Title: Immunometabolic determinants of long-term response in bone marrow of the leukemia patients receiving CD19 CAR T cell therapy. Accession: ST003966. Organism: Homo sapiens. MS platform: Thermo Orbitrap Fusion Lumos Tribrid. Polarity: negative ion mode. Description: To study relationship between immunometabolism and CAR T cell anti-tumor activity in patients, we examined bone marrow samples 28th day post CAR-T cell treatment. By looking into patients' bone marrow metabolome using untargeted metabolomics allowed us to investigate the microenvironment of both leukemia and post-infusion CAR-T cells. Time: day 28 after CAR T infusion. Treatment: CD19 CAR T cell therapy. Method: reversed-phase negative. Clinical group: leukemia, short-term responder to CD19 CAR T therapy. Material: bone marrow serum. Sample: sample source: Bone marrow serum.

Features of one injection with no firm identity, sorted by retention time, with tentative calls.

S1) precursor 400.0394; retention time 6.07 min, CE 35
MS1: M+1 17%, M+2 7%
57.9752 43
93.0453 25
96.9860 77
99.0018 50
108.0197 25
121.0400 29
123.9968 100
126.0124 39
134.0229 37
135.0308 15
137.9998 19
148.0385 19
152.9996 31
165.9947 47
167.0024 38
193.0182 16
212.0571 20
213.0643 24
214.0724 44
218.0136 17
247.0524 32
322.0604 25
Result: No annotation.

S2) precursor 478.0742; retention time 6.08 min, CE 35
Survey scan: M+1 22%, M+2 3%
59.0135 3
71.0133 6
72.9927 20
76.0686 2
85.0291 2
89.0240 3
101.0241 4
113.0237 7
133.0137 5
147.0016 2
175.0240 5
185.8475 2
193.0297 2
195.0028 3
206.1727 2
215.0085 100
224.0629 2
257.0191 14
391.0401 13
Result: No annotation.

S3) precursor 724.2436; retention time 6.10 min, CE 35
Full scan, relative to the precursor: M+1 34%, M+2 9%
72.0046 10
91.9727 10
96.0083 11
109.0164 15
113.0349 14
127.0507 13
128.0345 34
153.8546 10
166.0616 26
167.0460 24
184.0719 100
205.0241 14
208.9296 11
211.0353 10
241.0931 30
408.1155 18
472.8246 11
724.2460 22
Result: No confident match or formula.
